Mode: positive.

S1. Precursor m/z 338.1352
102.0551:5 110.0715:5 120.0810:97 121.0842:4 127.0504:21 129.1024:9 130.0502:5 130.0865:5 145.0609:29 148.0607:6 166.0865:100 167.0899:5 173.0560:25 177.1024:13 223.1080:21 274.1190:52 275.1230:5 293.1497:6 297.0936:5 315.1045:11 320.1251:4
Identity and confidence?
[M+H]+ of C15H19N3O6; a weak lead is Asp-Gly-Phe, NC(CC(=O)O)C(=O)NCC(=O)NC(Cc1ccccc1)C(=O)O or something close to it. Confidence 0.63. Retention 84 s.
Fragment ions: m/z 102.0551 C4H8NO2+; m/z 110.0715 C5H8N3+; m/z 127.0504 C5H7N2O2+; m/z 130.0502 C5H8NO3+; m/z 130.0865 C6H12NO2+; m/z 145.0609 C5H9N2O3+; m/z 148.0607 C5H10NO4+; m/z 166.0865 C9H12NO2+; m/z 173.0560 C6H9N2O4+; m/z 177.1024 C10H13N2O+; m/z 223.1080 C11H15N2O3+; m/z 274.1190 C14H16N3O3+ (loss of CH2O2 + H2O); m/z 320.1251 C15H18N3O5+ (loss of H2O)
Structure candidates for C15H19N3O6 [M+H]+, most likely first: Asp-Gly-Phe, NC(CC(=O)O)C(=O)NCC(=O)NC(Cc1ccccc1)C(=O)O: 0.63; not listed: 0.37

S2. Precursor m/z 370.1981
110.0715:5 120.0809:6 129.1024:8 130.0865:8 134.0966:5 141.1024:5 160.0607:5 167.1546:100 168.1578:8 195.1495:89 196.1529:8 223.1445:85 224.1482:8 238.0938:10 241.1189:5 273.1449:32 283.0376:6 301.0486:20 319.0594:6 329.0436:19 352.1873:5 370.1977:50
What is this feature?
C17H28N3O6+; most likely C17H27N3O6 as [M+H]+. No structure assigned. Confidence 0.87. Retention 84 s.
Fragment ions: m/z 110.0715 C5H8N3+; m/z 130.0865 C6H12NO2+; m/z 134.0966 C9H12N+; m/z 141.1024 C7H13N2O+; m/z 160.0607 C6H10NO4+; m/z 167.1546 C10H19N2+; m/z 195.1495 C11H19N2O+; m/z 223.1445 C12H19N2O2+; m/z 241.1189 C11H17N2O4+; m/z 273.1449 C12H21N2O5+ (loss of C5H7NO); m/z 352.1873 C17H26N3O5+ (loss of H2O); m/z 370.1977 C17H28N3O6+ precursor

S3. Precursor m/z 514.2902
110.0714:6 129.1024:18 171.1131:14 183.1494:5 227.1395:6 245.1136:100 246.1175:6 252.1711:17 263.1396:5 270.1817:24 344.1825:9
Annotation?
C23H40N5O8+; most likely C23H39N5O8 as [M+H]+. No structure assigned. Confidence 0.86. Retention 85 s.
Fragment ions: m/z 110.0714 C5H8N3+; m/z 171.1131 C8H15N2O2+; m/z 183.1494 C10H19N2O+; m/z 227.1395 C11H19N2O3+; m/z 245.1136 C10H17N2O5+; m/z 252.1711 C13H22N3O2+; m/z 263.1396 C14H19N2O3+; m/z 270.1817 C13H24N3O3+; m/z 344.1825 C15H26N3O6+

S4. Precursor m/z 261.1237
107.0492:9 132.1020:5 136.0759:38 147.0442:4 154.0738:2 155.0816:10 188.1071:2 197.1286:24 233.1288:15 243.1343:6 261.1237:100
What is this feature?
[M+H]+ of C14H16N2O3; a weak lead is cyclo(tyrosyl-prolyl), O=C1NC(Cc2ccc(O)cc2)C(=O)N2CCCC12 or something close to it. Class: Carboxylic acids and derivatives. Confidence 0.50. Retention 87 s.
Fragment ions: m/z 107.0492 C7H7O+; m/z 136.0759 C8H10NO+; m/z 147.0442 C9H7O2+; m/z 155.0816 C7H11N2O2+; m/z 188.1071 C12H14NO+ (loss of C2H3NO2); m/z 233.1288 C13H17N2O2+ (loss of CO); m/z 261.1237 C14H17N2O3+ precursor
Structure candidates for C14H16N2O3 [M+H]+, most likely first: cyclo(tyrosyl-prolyl), O=C1NC(Cc2ccc(O)cc2)C(=O)N2CCCC12: 0.50; not listed: 0.50

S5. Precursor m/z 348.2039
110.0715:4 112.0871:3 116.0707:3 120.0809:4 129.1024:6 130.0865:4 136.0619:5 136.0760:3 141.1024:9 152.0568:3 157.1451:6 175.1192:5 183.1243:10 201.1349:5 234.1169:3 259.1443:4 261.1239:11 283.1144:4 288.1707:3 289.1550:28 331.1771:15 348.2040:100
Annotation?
Mass differences fit NH3 to 331.1771. Candidate ion formulas, none certain: C17H26N5O3+ (score 0.73, explains 92%). The first would be C17H25N5O3 as [M+H]+. If C17H26N5O3+: main product ions: 331.1771 C17H23N4O3+, 289.1550 C16H21N2O3+, 288.1707 C16H22N3O2+, 261.1239 C14H17N2O3+, 259.1443 C15H19N2O2+, 201.1349 C8H17N4O2+, 183.1243 C8H15N4O+, 175.1192 C6H15N4O2+, 157.1451 C7H17N4+, 152.0568 C5H6N5O+, 141.1024 C7H13N2O+, 136.0760 C8H10NO+, 136.0619 C5H6N5+, 130.0865 C6H12NO2+, 116.0707 C5H10NO2+, 112.0871 C5H10N3+, 110.0715 C5H8N3+. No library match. Retention 90 s.

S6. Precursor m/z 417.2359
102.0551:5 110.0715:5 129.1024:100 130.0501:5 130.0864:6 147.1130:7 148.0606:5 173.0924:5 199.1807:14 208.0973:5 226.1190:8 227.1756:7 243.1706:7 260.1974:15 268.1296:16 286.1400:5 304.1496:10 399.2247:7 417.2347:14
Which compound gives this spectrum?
Tentative composition C18H33N4O7+. A better scan would help confirm this. Confidence 0.64. Retention 91 s.
Fragment ions: m/z 102.0551 C4H8NO2+; m/z 110.0715 C5H8N3+; m/z 130.0501 C5H8NO3+; m/z 130.0864 C6H12NO2+; m/z 147.1130 C6H15N2O2+; m/z 148.0606 C5H10NO4+; m/z 173.0924 C7H13N2O3+; m/z 199.1807 C11H23N2O+; m/z 208.0973 C11H14NO3+; m/z 226.1190 C10H16N3O3+; m/z 227.1756 C12H23N2O2+; m/z 243.1706 C12H23N2O3+; m/z 260.1974 C12H26N3O3+; m/z 268.1296 C12H18N3O4+; m/z 286.1400 C12H20N3O5+; m/z 399.2247 C18H31N4O6+ (loss of H2O); m/z 417.2347 C18H33N4O7+ precursor

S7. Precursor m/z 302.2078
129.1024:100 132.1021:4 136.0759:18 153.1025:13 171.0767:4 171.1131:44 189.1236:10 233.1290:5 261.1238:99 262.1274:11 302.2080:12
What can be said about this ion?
C14H28N3O4+; most likely C14H27N3O4 as [M+H]+. No structure assigned. Class: Carboxylic acids and derivatives. Confidence 0.93. Retention 91 s.
Fragment ions: m/z 132.1021 C6H14NO2+; m/z 136.0759 C8H10NO+; m/z 153.1025 C8H13N2O+; m/z 171.0767 C7H11N2O3+; m/z 171.1131 C8H15N2O2+; m/z 189.1236 C8H17N2O3+; m/z 302.2080 C14H28N3O4+ precursor
Structure candidates for C14H27N3O4 [M+H]+, most likely first: CC(=O)NC(CCCCN)C(=O)NC(CC(C)C)C(=O)O (in silico): 0.08; CCC(C)C(NC(=O)C(CCCCN)NC(C)=O)C(=O)O (in silico): 0.03; not listed: 0.89

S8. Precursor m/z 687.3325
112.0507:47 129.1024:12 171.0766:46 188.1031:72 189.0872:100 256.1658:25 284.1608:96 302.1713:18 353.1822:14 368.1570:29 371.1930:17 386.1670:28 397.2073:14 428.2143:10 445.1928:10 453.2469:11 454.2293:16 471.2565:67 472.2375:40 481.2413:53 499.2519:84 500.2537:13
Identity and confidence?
Tentative composition C28H47N8O12+. A better scan would help confirm this. Confidence 0.80. Retention 94 s.
Fragment ions: m/z 112.0507 C4H6N3O+; m/z 171.0766 C7H11N2O3+; m/z 188.1031 C7H14N3O3+; m/z 189.0872 C7H13N2O4+; m/z 256.1658 C12H22N3O3+; m/z 284.1608 C13H22N3O4+; m/z 302.1713 C13H24N3O5+; m/z 353.1822 C16H25N4O5+; m/z 368.1570 C15H22N5O6+; m/z 445.1928 C18H29N4O9+; m/z 453.2469 C20H33N6O6+; m/z 472.2375 C15H34N7O10+

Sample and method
Species: Bacillus sp. BK100
Acquired on: Q Exactive
Preparation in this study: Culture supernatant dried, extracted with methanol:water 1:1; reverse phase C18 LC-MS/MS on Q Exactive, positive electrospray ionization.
Extract: methanol-water (1:1)
Material: culture supernatant
Strain: Bacillus sp. BK100
Medium: R2A
Method: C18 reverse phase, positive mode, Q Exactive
Title: Populus trees 153 microbial isolates
MassIVE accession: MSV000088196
